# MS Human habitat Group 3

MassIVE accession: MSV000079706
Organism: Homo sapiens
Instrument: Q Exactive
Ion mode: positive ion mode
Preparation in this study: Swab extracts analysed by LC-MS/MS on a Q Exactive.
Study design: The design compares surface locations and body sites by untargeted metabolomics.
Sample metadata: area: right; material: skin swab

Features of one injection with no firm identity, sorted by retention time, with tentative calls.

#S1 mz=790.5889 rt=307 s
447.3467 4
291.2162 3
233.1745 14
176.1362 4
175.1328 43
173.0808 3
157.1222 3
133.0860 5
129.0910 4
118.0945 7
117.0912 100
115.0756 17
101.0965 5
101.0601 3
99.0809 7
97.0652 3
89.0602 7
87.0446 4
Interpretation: [M+NH4]+ of C39H80O14, probably CC(O)COC(C)COC(C)COC(C)COC(C)COC(C)COC(C)COC(C)COC(C)COC(C)COC(C)COC(C)COC(C)CO. Class: Organooxygen compounds. (p = 0.75).
Chance of each structure for C39H80O14 [M+NH4]+: CC(O)COC(C)COC(C)COC(C)COC(C)COC(C)COC(C)COC(C)COC(C)COC(C)COC(C)COC(C)COC(C)CO: 75%; other: 25%
Fragment ions: 233.1745 = C12H25O4+; 175.1328 = C9H19O3+; 117.0912 = C6H13O2+; 115.0756 = C6H11O2+; 101.0965 = C6H13O+; 99.0809 = C6H11O+; 89.0602 = C4H9O2+; 87.0446 = C4H7O2+

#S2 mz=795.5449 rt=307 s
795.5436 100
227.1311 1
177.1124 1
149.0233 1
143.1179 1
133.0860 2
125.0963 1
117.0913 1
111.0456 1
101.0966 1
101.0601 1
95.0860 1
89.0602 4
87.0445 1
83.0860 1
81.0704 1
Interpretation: Tentatively CC(O)COC(C)COC(C)COC(C)COC(C)COC(C)COC(C)COC(C)COC(C)COC(C)COC(C)COC(C)COC(C)CO (C39H80O14, [M+Na]+). Class: Organooxygen compounds. This ion alone may not settle the call. (p = 0.59).
Fragment ions: 795.5436 = C39H80NaO14+ precursor; 149.0233 = C8H5O3+; 125.0963 = C8H13O+; 117.0913 = C6H13O2+; 101.0966 = C6H13O+; 101.0601 = C5H9O2+; 95.0860 = C7H11+; 89.0602 = C4H9O2+; 87.0445 = C4H7O2+; 83.0860 = C6H11+; 81.0704 = C6H9+

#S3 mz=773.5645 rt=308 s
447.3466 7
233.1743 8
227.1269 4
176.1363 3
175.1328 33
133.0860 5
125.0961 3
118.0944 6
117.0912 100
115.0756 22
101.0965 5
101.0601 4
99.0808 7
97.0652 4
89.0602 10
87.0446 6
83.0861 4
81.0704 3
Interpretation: Tentatively CC(O)COC(C)COC(C)COC(C)COC(C)COC(C)COC(C)COC(C)COC(C)COC(C)COC(C)COC(C)COC(C)CO (C39H80O14, [M+H]+). Class: Organooxygen compounds. (p = 0.63).
Chance of each structure for C39H80O14 [M+H]+: CC(O)COC(C)COC(C)COC(C)COC(C)COC(C)COC(C)COC(C)COC(C)COC(C)COC(C)COC(C)COC(C)CO: 63%; other: 37%
Fragment ions: 233.1743 = C12H25O4+; 175.1328 = C9H19O3+; 117.0912 = C6H13O2+; 115.0756 = C6H11O2+; 101.0965 = C6H13O+; 101.0601 = C5H9O2+; 99.0808 = C6H11O+; 97.0652 = C6H9O+; 89.0602 = C4H9O2+; 87.0446 = C4H7O2+

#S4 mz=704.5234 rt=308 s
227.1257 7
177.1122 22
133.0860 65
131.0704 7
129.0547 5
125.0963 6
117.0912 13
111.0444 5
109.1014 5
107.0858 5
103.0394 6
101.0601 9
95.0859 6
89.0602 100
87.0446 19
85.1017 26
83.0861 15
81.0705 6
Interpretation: Candidate ion formulas, none certain: C38H75NO8P+ 0.64. If right, neutral C38H74NO8P, [M+H]+. Assuming C38H75NO8P+: peaks explained: 131.0704 C6H11O3+, 129.0547 C6H9O3+, 125.0963 C8H13O+, 117.0912 C6H13O2+, 111.0444 C6H7O2+, 109.1014 C8H13+, 107.0858 C8H11+, 103.0394 C4H7O3+, 101.0601 C5H9O2+, 95.0859 C7H11+, 87.0446 C4H7O2+, 85.1017 C6H13+, 83.0861 C6H11+, 81.0705 C6H9+.

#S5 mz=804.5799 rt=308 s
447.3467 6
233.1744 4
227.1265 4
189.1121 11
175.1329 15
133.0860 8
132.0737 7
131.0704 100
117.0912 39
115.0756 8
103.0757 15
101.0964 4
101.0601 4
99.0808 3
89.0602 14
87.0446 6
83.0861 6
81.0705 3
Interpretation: Small ions: 117.0912 C6H13O2+, 115.0756 C6H11O2+, 103.0757 C5H11O2+, 89.0602 C4H9O2+, 87.0446 C4H7O2+, 83.0861 C6H11+.

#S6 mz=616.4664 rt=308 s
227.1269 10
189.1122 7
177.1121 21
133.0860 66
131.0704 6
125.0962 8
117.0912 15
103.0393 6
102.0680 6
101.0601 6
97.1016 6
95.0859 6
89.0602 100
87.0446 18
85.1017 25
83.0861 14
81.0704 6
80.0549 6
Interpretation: Tentatively CCCCCCCCCCOCCOCCOCCOCCOCCOCCOCCOCCOCCOCCO or a related isomer (C30H62O11, [M+NH4]+). Class: Organooxygen compounds. (p = 0.57).
Chance of each structure for C30H62O11 [M+NH4]+: CCCCCCCCCCOCCOCCOCCOCCOCCOCCOCCOCCOCCOCCO: 57%; other: 43%
Fragment ions: 189.1122 = C9H17O4+; 131.0704 = C6H11O3+; 125.0962 = C8H13O+; 117.0912 = C6H13O2+; 103.0393 = C4H7O3+; 101.0601 = C5H9O2+; 97.1016 = C7H13+; 95.0859 = C7H11+; 89.0602 = C4H9O2+; 87.0446 = C4H7O2+; 85.1017 = C6H13+; 83.0861 = C6H11+; 81.0704 = C6H9+

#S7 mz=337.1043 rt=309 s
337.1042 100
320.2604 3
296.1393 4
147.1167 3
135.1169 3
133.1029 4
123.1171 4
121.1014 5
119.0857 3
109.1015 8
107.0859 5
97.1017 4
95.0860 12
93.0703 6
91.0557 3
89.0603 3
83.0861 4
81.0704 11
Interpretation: Ion C18H18NaO5+, likely [M+Na]+ of C18H18O5; structure open. (p = 0.78).
Fragment ions: 337.1042 = C18H18NaO5+ precursor; 147.1167 = C11H15+; 135.1169 = C10H15+; 121.1014 = C9H13+; 119.0857 = C9H11+; 109.1015 = C8H13+; 107.0859 = C8H11+; 97.1017 = C7H13+; 95.0860 = C7H11+; 93.0703 = C7H9+; 83.0861 = C6H11+; 81.0704 = C6H9+

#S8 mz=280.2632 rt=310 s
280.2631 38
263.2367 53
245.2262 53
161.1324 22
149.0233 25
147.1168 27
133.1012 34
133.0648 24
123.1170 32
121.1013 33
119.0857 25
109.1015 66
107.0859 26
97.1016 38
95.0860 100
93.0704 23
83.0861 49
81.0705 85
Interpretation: Probably FA 18:2 amide, C18H33NO, as [M+H]+. (p = 0.78).
Fragment ions: 280.2631 = C18H34NO+ precursor; 263.2367 = C18H31O+ loss of NH3; 245.2262 = C18H29+ loss of H2O + NH3; 147.1168 = C11H15+; 123.1170 = C9H15+; 121.1013 = C9H13+; 119.0857 = C9H11+; 109.1015 = C8H13+; 107.0859 = C8H11+; 97.1016 = C7H13+; 95.0860 = C7H11+; 93.0704 = C7H9+; 83.0861 = C6H11+; 81.0705 = C6H9+

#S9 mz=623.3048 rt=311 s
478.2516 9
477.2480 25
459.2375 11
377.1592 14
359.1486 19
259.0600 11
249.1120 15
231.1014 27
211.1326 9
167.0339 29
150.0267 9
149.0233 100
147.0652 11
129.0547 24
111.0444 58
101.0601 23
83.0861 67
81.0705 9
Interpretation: Mass differences fit C6H10O4 to 477.2480. Candidate ion formulas, none certain: C32H47O12+ 0.66. If right, neutral C32H46O12, [M+H]+. Assuming C32H47O12+: main product ions: 477.2480 C26H37O8+, 459.2375 C26H35O7+, 377.1592 C20H25O7+, 359.1486 C20H23O6+, 259.0600 C14H11O5+, 249.1120 C14H17O4+, 231.1014 C14H15O3+, 211.1326 C12H19O3+, 167.0339 C8H7O4+, 149.0233 C8H5O3+, 147.0652 C6H11O4+, 129.0547 C6H9O3+, 111.0444 C6H7O2+, 101.0601 C5H9O2+, 83.0861 C6H11+, 81.0705 C6H9+.

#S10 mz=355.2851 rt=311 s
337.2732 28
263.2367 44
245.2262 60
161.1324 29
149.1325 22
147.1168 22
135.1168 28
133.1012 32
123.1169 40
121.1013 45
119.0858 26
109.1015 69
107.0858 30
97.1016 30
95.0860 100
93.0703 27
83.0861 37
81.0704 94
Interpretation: Ion C21H39O4+, likely [M+H]+ of C21H38O4; structure open. (p = 0.95).
Fragment ions: 337.2732 = C21H37O3+ loss of H2O; 263.2367 = C18H31O+ loss of C3H8O3; 245.2262 = C18H29+; 161.1324 = C12H17+; 149.1325 = C11H17+; 147.1168 = C11H15+; 135.1168 = C10H15+; 123.1169 = C9H15+; 121.1013 = C9H13+; 119.0858 = C9H11+; 109.1015 = C8H13+; 107.0858 = C8H11+; 97.1016 = C7H13+; 95.0860 = C7H11+; 93.0703 = C7H9+; 83.0861 = C6H11+; 81.0704 = C6H9+

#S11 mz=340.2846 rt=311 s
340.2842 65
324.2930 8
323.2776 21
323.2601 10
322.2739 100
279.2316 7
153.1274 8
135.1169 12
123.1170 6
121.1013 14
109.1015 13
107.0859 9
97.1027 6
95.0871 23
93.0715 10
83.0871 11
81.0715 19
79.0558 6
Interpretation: Probably NAE 18:2;O, C20H37NO3, as [M+H]+. (p = 0.74).
Fragment ions: 340.2842 = C20H38NO3+ precursor; 323.2601 = C20H35O3+ loss of NH3; 322.2739 = C20H36NO2+ loss of H2O; 279.2316 = C18H31O2+ loss of C2H7NO; 153.1274 = C10H17O+; 135.1169 = C10H15+; 123.1170 = C9H15+; 121.1013 = C9H13+; 109.1015 = C8H13+; 107.0859 = C8H11+

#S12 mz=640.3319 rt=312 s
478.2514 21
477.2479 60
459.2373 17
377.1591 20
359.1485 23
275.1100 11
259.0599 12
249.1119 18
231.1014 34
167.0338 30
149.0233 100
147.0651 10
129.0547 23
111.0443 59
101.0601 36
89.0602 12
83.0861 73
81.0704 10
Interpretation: Best ion formula, uncertain: C32H50NO12+. (p = 0.68).
Chance of each structure for C32H46O12 [M+NH4]+: O=C(O)CCCCC(=O)OCCCCCCOC(=O)c1ccc(C(=O)OCCCCCCOC(=O)CCCCC(=O)O)cc1 (in silico): 12%; other: 88%
Fragment ions: 477.2479 = C26H37O8+; 459.2373 = C26H35O7+; 377.1591 = C20H25O7+; 359.1485 = C20H23O6+; 259.0599 = C14H11O5+; 249.1119 = C14H17O4+; 231.1014 = C14H15O3+; 167.0338 = C8H7O4+; 149.0233 = C8H5O3+; 147.0651 = C6H11O4+; 129.0547 = C6H9O3+; 111.0443 = C6H7O2+; 101.0601 = C5H9O2+; 89.0602 = C4H9O2+; 83.0861 = C6H11+; 81.0704 = C6H9+

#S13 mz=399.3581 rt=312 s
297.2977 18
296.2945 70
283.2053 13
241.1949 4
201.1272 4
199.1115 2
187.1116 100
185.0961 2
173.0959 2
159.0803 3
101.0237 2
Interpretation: Likely pendecamaine, CCCCCCCCCCCCCCCC(=O)NCCC[N+](C)(C)CC(=O)[O-] or a close isomer (C23H46N2O3, [M+H]+). Class: Carboxylic acids and derivatives. This scan alone may not settle the call. (p = 0.77).
Chance of each structure for C23H46N2O3 [M+H]+: pendecamaine, CCCCCCCCCCCCCCCC(=O)NCCC[N+](C)(C)CC(=O)[O-]: 77%; other: 23%
Fragment ions: 296.2945 = C19H38NO+; 201.1272 = C14H17O+; 187.1116 = C13H15O+

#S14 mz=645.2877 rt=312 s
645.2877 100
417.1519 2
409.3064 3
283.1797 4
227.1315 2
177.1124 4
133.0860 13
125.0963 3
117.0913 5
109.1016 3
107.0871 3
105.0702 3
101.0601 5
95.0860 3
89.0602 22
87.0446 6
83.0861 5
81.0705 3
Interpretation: Small ions: 125.0963 C8H13O+, 117.0913 C6H13O2+, 109.1016 C8H13+, 105.0702 C8H9+, 101.0601 C5H9O2+, 95.0860 C7H11+, 89.0602 C4H9O2+, 87.0446 C4H7O2+, 83.0861 C6H11+, 81.0705 C6H9+. Commonly read as 89.0602 (polyethylene glycol unit), though other structures fit.

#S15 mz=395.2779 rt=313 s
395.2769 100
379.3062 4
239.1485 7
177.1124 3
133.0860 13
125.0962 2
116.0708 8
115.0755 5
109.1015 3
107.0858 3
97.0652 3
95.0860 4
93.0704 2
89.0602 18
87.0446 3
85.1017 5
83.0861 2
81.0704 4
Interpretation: Best ion formula, uncertain: C21H40NaO5+. (p = 0.56).
Fragment ions: 395.2769 = C21H40NaO5+ precursor; 125.0962 = C8H13O+; 115.0755 = C6H11O2+; 109.1015 = C8H13+; 107.0858 = C8H11+; 97.0652 = C6H9O+; 95.0860 = C7H11+; 93.0704 = C7H9+; 87.0446 = C4H7O2+; 85.1017 = C6H13+; 83.0861 = C6H11+; 81.0704 = C6H9+

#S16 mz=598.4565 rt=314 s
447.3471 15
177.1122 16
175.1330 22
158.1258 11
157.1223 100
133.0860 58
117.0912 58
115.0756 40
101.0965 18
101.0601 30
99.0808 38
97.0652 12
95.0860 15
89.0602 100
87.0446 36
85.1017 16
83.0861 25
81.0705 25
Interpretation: Small ions: 117.0912 C6H13O2+, 115.0756 C6H11O2+, 101.0965 C6H13O+, 101.0601 C5H9O2+, 99.0808 C6H11O+, 97.0652 C6H9O+, 95.0860 C7H11+, 89.0602 C4H9O2+, 87.0446 C4H7O2+, 85.1017 C6H13+, 83.0861 C6H11+, 81.0705 C6H9+. Commonly read as 89.0602 (polyethylene glycol unit), though other structures fit.

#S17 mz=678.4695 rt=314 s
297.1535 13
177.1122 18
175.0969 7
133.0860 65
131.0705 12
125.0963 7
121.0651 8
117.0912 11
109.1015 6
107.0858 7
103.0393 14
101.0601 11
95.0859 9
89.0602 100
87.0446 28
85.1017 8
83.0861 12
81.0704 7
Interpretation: Best ion formula, uncertain: C35H69NO9P+. This spectrum alone may not be enough to confirm it. (p = 0.50).
Fragment ions: 175.0969 = C8H15O4+; 131.0705 = C6H11O3+; 125.0963 = C8H13O+; 121.0651 = C8H9O+; 117.0912 = C6H13O2+; 109.1015 = C8H13+; 107.0858 = C8H11+; 103.0393 = C4H7O3+; 101.0601 = C5H9O2+; 95.0859 = C7H11+; 87.0446 = C4H7O2+; 85.1017 = C6H13+; 83.0861 = C6H11+; 81.0704 = C6H9+

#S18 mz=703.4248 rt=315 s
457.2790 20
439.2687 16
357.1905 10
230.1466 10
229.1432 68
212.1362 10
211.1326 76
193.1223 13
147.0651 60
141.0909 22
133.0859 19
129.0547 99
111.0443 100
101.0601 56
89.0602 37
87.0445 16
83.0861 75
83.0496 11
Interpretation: Best ion formula, uncertain: C36H63O13+. This ion alone may not settle the call. (p = 0.78).
Fragment ions: 457.2790 = C24H41O8+; 439.2687 = C24H39O7+; 357.1905 = C18H29O7+; 229.1432 = C12H21O4+; 211.1326 = C12H19O3+; 193.1223 = C12H17O2+; 147.0651 = C6H11O4+; 141.0909 = C8H13O2+; 129.0547 = C6H9O3+; 111.0443 = C6H7O2+; 101.0601 = C5H9O2+; 89.0602 = C4H9O2+; 87.0445 = C4H7O2+; 83.0861 = C6H11+; 83.0496 = C5H7O+

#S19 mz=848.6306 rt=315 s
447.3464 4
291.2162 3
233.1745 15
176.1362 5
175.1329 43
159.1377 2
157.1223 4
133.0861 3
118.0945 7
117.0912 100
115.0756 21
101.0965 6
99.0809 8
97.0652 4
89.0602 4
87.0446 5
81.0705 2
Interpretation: [M+NH4]+ of C42H86O15, probably CC(O)COC(C)COC(C)COC(C)COC(C)COC(C)COC(C)COC(C)COC(C)COC(C)COC(C)COC(C)COC(C)COC(C)CO. Class: Organooxygen compounds. (p = 0.78).
Chance of each structure for C42H86O15 [M+NH4]+: CC(O)COC(C)COC(C)COC(C)COC(C)COC(C)COC(C)COC(C)COC(C)COC(C)COC(C)COC(C)COC(C)COC(C)CO: 78%; other: 22%
Fragment ions: 447.3464 = C28H47O4+; 233.1745 = C12H25O4+; 175.1329 = C9H19O3+; 117.0912 = C6H13O2+; 115.0756 = C6H11O2+; 101.0965 = C6H13O+; 99.0809 = C6H11O+; 87.0446 = C4H7O2+

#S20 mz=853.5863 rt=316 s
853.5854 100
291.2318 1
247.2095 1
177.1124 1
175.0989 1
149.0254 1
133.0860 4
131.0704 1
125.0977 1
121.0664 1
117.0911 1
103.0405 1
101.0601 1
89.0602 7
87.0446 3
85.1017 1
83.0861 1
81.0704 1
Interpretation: Tentatively CC(O)COC(C)COC(C)COC(C)COC(C)COC(C)COC(C)COC(C)COC(C)COC(C)COC(C)COC(C)COC(C)COC(C)CO (C42H86O15, [M+Na]+). Class: Organooxygen compounds. This ion alone may not settle the call. (p = 0.67).
Fragment ions: 853.5854 = C42H86NaO15+ precursor; 291.2318 = C19H31O2+; 131.0704 = C6H11O3+; 117.0911 = C6H13O2+; 101.0601 = C5H9O2+; 89.0602 = C4H9O2+; 87.0446 = C4H7O2+; 85.1017 = C6H13+; 83.0861 = C6H11+; 81.0704 = C6H9+

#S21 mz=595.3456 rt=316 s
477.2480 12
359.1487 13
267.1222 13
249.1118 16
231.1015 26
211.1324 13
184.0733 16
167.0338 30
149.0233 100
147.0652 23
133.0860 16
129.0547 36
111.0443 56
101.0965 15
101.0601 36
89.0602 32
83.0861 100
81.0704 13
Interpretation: Small ions: 111.0443 C6H7O2+, 101.0965 C6H13O+, 101.0601 C5H9O2+, 89.0602 C4H9O2+, 83.0861 C6H11+, 81.0704 C6H9+. Commonly read as 89.0602 (polyethylene glycol unit), though other structures fit. Candidate ion formulas, none certain: C32H51O10+ 0.29.

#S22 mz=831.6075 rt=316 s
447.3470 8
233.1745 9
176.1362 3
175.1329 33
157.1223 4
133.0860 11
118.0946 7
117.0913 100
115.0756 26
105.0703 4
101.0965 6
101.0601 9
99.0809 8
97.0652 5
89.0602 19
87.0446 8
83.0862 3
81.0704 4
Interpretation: Tentatively CC(O)COC(C)COC(C)COC(C)COC(C)COC(C)COC(C)COC(C)COC(C)COC(C)COC(C)COC(C)COC(C)COC(C)CO (C42H86O15, [M+H]+). This scan alone may not settle the call. (p = 0.58).
Chance of each structure for C42H86O15 [M+H]+: CC(O)COC(C)COC(C)COC(C)COC(C)COC(C)COC(C)COC(C)COC(C)COC(C)COC(C)COC(C)COC(C)COC(C)CO: 58%; other: 42%
Fragment ions: 447.3470 = C28H47O4+; 233.1745 = C12H25O4+; 175.1329 = C9H19O3+; 117.0913 = C6H13O2+; 115.0756 = C6H11O2+; 105.0703 = C8H9+; 101.0965 = C6H13O+; 101.0601 = C5H9O2+; 99.0809 = C6H11O+; 97.0652 = C6H9O+; 89.0602 = C4H9O2+; 87.0446 = C4H7O2+

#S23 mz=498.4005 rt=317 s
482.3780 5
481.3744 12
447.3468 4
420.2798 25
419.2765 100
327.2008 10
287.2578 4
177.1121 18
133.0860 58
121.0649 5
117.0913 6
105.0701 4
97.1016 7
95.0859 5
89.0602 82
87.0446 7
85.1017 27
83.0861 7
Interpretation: Best ion formula, uncertain: C25H56NO8+. (p = 0.79).
Fragment ions: 481.3744 = C25H53O8+ loss of NH3; 327.2008 = C14H31O8+; 121.0649 = C8H9O+; 117.0913 = C6H13O2+; 105.0701 = C8H9+; 97.1016 = C7H13+; 95.0859 = C7H11+; 89.0602 = C4H9O2+; 87.0446 = C4H7O2+; 85.1017 = C6H13+; 83.0861 = C6H11+

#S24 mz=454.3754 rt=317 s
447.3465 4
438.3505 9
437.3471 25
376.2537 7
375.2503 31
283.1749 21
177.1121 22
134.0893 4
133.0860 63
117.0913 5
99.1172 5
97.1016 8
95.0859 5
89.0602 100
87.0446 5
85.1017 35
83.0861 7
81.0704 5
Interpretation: Tentatively CCCCCCCCCCCOCCOCCOCCOCCOCCOCCO or a related isomer (C23H48O7, [M+NH4]+). (p = 0.51).
Chance of each structure for C23H48O7 [M+NH4]+: CCCCCCCCCCCOCCOCCOCCOCCOCCOCCO: 41%; other: 59%
Fragment ions: 437.3471 = C23H49O7+ loss of NH3; 283.1749 = C12H27O7+; 117.0913 = C6H13O2+; 99.1172 = C7H15+; 97.1016 = C7H13+; 95.0859 = C7H11+; 89.0602 = C4H9O2+; 87.0446 = C4H7O2+; 85.1017 = C6H13+; 83.0861 = C6H11+; 81.0704 = C6H9+

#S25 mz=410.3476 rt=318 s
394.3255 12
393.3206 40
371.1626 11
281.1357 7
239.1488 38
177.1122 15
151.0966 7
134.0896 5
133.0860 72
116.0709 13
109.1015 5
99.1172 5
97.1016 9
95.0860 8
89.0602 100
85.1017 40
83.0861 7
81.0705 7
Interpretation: Tentatively 2-[2-[2-[2-(2-undecoxyethoxy)ethoxy]ethoxy]ethoxy]ethanol, CCCCCCCCCCCOCCOCCOCCOCCOCCO or a related isomer (C21H44O6, [M+NH4]+). Class: Organooxygen compounds. (p = 0.63).
Chance of each structure for C21H44O6 [M+NH4]+: 2-[2-[2-[2-(2-undecoxyethoxy)ethoxy]ethoxy]ethoxy]ethanol, CCCCCCCCCCCOCCOCCOCCOCCOCCO: 63%; CC(C)CCCCCCCCOCCOCCOCCOCCOCCO: 5%; other: 32%
Fragment ions: 393.3206 = C21H45O6+ loss of NH3; 239.1488 = C10H23O6+; 151.0966 = C6H15O4+; 109.1015 = C8H13+; 99.1172 = C7H15+; 97.1016 = C7H13+; 95.0860 = C7H11+; 85.1017 = C6H13+; 83.0861 = C6H11+; 81.0705 = C6H9+
